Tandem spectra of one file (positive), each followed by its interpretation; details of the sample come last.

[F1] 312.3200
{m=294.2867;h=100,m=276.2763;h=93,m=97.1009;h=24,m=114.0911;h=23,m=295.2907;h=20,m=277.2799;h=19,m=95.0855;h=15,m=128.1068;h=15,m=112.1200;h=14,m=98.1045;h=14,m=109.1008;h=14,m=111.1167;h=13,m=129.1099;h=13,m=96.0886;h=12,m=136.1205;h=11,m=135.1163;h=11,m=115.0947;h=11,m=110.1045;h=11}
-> Low-mass fragments fit 111.1167 C8H15+, 109.1008 C8H13+, 97.1009 C7H13+, 95.0855 C7H11+. tR 31.8 min.

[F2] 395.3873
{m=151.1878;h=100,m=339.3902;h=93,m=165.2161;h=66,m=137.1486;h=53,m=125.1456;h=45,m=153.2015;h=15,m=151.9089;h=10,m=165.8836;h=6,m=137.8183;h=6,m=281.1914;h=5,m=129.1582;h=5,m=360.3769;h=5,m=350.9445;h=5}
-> Composition C26H51O2+; not identified further. This scan alone may not settle the call. Some main peaks are unassigned, so the spectrum may be mixed. tR 31.9 min.

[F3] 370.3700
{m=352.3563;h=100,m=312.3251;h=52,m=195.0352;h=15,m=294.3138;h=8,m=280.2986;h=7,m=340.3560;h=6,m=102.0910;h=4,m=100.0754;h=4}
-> Ion C23H48NO2+, likely [M+H]+ of C23H47NO2; structure open. tR 31.9 min.
Fragment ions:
- 352.3563 C23H46NO+ loss of H2O
- 340.3560 C22H46NO+ loss of CH2O
- 312.3251 C20H42NO+ loss of C3H6O
- 294.3138 C20H40N+ loss of C3H8O2
- 280.2986 C19H38N+ loss of C4H10O2
- 102.0910 C5H12NO+
- 100.0754 C5H10NO+

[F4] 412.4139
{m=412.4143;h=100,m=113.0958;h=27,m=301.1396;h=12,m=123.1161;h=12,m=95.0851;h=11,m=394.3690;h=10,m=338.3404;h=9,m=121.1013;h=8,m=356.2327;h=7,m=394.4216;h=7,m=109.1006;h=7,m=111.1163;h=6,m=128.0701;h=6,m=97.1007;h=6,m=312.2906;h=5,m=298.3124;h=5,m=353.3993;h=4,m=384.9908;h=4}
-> Tentative composition C26H54NO2+. tR 32.0 min.
Fragment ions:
- 412.4143 precursor
- 338.3404 C22H44NO+ loss of C4H10O
- 312.2906 C19H38NO2+ loss of C7H16
- 123.1161 C9H15+
- 121.1013 C9H13+
- 113.0958 C7H13O+
- 111.1163 C8H15+
- 109.1006 C8H13+
- 97.1007 C7H13+
- 95.0851 C7H11+

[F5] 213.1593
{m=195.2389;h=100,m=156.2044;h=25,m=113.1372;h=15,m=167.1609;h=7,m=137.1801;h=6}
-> Composition C11H21N2O2+; not identified further. This scan alone may not settle the call. Some main peaks are unassigned, so the spectrum may be mixed. tR 32.0 min.

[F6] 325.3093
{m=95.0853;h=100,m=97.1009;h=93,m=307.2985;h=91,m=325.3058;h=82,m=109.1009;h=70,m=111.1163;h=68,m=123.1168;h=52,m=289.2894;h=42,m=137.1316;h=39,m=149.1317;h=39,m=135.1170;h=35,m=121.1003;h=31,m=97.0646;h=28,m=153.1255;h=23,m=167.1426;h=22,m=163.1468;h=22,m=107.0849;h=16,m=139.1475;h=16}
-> Ion C21H41O2+, likely [M+H]+ of C21H40O2; structure open. Likely class: Fatty Acyls. tR 32.1 min.
Fragment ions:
- 325.3058 precursor
- 307.2985 C21H39O+ loss of H2O
- 289.2894 C21H37+ loss of 2 H2O
- 167.1426 C11H19O+ loss of C10H22O
- 163.1468 C12H19+ loss of C9H22O2
- 149.1317 C11H17+ loss of C10H24O2
- 139.1475 C10H19+ loss of C11H22O2
- 137.1316 C10H17+ loss of C11H24O2
- 135.1170 C10H15+ loss of C11H26O2
- 123.1168 C9H15+
- 121.1003 C9H13+
- 111.1163 C8H15+
- 109.1009 C8H13+
- 107.0849 C8H11+
- 97.1009 C7H13+
- 97.0646 C6H9O+
- 95.0853 C7H11+

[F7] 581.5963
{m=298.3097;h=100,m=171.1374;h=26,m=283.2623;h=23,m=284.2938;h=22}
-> Candidate ion formulas, none certain: C37H77N2O2+ (79% of fragment height). Top candidate: [M+H]+ of C37H76N2O2. Assuming C37H77N2O2+: assigned ions: 298.3097 C19H40NO+, 284.2938 C18H38NO+, 283.2623 C18H35O2+, 171.1374 C10H19O2+. tR 32.1 min.

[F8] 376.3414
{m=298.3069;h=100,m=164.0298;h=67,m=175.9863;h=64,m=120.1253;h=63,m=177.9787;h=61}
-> Tentative composition C21H46NO4+. tR 32.2 min.

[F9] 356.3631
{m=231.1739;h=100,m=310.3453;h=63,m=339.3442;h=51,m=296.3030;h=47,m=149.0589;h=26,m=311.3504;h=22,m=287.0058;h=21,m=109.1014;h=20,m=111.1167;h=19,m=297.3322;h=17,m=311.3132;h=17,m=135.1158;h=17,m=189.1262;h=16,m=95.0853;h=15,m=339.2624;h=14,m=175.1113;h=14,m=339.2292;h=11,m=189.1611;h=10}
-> Low-mass fragments fit 135.1158 C10H15+, 111.1167 C8H15+, 109.1014 C8H13+, 95.0853 C7H11+. tR 32.3 min.

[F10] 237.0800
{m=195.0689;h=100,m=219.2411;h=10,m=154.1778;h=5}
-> Ion C10H13N4OS+, likely [M+H]+ of C10H12N4OS; structure open. tR 32.3 min.
Fragment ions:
- 195.0689 C8H11N4S+ loss of C2H2O

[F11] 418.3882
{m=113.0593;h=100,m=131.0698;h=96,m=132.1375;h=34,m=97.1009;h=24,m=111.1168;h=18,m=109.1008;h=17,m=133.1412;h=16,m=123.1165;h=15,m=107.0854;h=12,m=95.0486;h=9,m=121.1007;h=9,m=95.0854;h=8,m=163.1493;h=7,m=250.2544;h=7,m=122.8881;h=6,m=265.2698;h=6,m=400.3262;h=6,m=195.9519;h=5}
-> Candidate ion formulas, none certain: C24H52NO4+ (70% of fragment height). Assuming C24H52NO4+: fragments: 131.0698 C6H11O3+, 123.1165 C9H15+, 121.1007 C9H13+, 113.0593 C6H9O2+, 111.1168 C8H15+, 109.1008 C8H13+, 107.0854 C8H11+, 97.1009 C7H13+, 95.0854 C7H11+, 95.0486 C6H7O+. tR 32.3 min.

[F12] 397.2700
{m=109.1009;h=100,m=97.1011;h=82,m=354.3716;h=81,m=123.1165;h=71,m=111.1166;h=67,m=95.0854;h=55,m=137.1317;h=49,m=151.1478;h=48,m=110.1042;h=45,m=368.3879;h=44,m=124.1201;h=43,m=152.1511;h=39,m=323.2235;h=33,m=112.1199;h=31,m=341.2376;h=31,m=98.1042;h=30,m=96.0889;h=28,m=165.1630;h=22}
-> Low-mass fragments fit 165.1630 C12H21+, 151.1478 C11H19+, 137.1317 C10H17+, 123.1165 C9H15+, 111.1166 C8H15+, 109.1009 C8H13+, 97.1011 C7H13+, 95.0854 C7H11+. tR 32.4 min.

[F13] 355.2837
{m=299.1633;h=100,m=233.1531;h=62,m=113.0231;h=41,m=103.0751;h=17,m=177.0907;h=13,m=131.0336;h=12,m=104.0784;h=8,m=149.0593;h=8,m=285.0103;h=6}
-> Tentative composition C21H39O4+. This scan alone may not settle the call. tR 32.8 min.

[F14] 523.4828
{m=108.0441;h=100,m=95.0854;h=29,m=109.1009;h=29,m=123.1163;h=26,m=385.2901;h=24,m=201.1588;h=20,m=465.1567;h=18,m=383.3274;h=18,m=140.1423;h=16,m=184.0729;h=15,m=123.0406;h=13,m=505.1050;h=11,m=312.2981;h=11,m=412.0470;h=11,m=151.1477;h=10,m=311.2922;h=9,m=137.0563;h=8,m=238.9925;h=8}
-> Candidate ion formulas, none certain: C32H63N2O3+ (54% of fragment height). Low-mass fragments fit 151.1477 C11H19+, 140.1423 C9H18N+, 123.1163 C9H15+, 109.1009 C8H13+, 95.0854 C7H11+. tR 32.8 min.

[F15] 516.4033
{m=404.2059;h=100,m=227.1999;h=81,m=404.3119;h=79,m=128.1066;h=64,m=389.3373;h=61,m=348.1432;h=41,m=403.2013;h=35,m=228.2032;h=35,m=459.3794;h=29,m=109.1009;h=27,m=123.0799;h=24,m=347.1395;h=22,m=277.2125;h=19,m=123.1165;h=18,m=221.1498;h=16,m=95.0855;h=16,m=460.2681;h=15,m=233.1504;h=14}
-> Low-mass fragments fit 123.1165 C9H15+, 109.1009 C8H13+, 95.0855 C7H11+. tR 32.9 min.

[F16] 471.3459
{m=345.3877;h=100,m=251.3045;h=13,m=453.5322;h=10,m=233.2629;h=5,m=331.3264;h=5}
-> Composition C30H47O4+; not identified further. This scan alone may not settle the call. Some main peaks are unassigned, so the spectrum may be mixed. tR 32.9 min.

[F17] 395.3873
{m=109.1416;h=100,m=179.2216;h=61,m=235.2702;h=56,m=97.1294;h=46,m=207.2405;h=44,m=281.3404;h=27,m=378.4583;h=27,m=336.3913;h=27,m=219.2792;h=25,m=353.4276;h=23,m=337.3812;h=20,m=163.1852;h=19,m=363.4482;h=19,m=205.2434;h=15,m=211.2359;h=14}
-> Composition C26H51O2+; not identified further. This scan alone may not settle the call. Some main peaks are unassigned, so the spectrum may be mixed. tR 33.0 min.

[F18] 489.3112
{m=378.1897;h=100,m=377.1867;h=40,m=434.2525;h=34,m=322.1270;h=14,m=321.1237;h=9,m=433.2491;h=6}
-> Composition C29H46O4P+; not identified further. This scan alone may not settle the call. Some main peaks are unassigned, so the spectrum may be mixed. tR 33.0 min.

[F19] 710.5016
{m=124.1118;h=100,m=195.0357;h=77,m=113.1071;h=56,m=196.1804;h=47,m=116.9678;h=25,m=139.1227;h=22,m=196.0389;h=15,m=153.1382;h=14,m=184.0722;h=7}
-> Low-mass fragments fit 153.1382 C9H17N2+, 139.1227 C8H15N2+, 124.1118 C8H14N+, 113.1071 C6H13N2+. tR 33.3 min.

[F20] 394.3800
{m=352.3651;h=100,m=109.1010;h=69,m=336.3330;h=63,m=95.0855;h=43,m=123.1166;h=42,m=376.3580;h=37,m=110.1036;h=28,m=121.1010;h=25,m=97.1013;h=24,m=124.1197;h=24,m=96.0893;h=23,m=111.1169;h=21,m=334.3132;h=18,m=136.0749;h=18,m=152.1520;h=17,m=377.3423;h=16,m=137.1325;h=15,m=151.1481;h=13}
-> Low-mass fragments fit 151.1481 C11H19+, 137.1325 C10H17+, 123.1166 C9H15+, 121.1010 C9H13+, 111.1169 C8H15+, 109.1010 C8H13+, 97.1013 C7H13+, 95.0855 C7H11+. tR 33.5 min.

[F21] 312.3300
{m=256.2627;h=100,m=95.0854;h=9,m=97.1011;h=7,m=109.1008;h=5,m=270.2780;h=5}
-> Low-mass fragments fit 109.1008 C8H13+, 97.1011 C7H13+, 95.0854 C7H11+. tR 33.5 min.

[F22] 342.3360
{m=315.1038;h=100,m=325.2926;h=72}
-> Tentative composition C21H44NO2+. Some main peaks are unassigned, so the spectrum may be mixed. tR 33.6 min.

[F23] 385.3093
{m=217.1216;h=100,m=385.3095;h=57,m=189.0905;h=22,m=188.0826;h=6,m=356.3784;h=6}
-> Candidate ion formulas, none certain: C26H41O2+ (71% of fragment height). Assuming C26H41O2+: fragments: 217.1216 C14H17O2+, 189.0905 C12H13O2+. tR 33.6 min.

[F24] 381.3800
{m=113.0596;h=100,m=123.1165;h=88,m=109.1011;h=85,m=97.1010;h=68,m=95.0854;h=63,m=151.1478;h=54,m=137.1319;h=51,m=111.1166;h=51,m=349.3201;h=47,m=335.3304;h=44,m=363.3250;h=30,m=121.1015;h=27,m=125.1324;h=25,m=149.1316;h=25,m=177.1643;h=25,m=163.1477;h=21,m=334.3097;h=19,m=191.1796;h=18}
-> Low-mass fragments fit 163.1477 C12H19+, 151.1478 C11H19+, 149.1316 C11H17+, 137.1319 C10H17+, 125.1324 C9H17+, 123.1165 C9H15+, 121.1015 C9H13+, 111.1166 C8H15+, 109.1011 C8H13+, 97.1010 C7H13+, 95.0854 C7H11+. tR 33.6 min.

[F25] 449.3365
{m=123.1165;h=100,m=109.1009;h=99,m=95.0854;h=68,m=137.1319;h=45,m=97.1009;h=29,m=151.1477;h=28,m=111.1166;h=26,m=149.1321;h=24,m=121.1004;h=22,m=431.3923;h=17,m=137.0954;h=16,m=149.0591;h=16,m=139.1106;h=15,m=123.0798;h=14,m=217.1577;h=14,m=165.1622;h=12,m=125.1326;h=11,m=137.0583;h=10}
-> Candidate ion formulas, none certain: C26H45N2O4+ (89% of fragment height). Top candidate: [M+H]+ of C26H44N2O4. Assuming C26H45N2O4+: assigned ions: 217.1577 C15H21O+, 151.1477 C11H19+, 149.1321 C11H17+, 149.0591 C9H9O2+, 139.1106 C9H15O+, 137.1319 C10H17+, 137.0954 C9H13O+, 125.1326 C9H17+, 123.1165 C9H15+, 123.0798 C8H11O+, 121.1004 C9H13+, 111.1166 C8H15+, 109.1009 C8H13+, 97.1009 C7H13+, 95.0854 C7H11+. tR 33.8 min.

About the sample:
Sample origin: Homo sapiens
MS platform: LTQ Orbitrap Velos
Study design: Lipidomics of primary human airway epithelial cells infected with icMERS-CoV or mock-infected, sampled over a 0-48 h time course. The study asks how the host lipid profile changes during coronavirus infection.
Time: 12 h
Method: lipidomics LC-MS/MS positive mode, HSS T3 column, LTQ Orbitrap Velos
Treatment: icMERS-CoV infection
Material: primary human airway epithelial cells
Data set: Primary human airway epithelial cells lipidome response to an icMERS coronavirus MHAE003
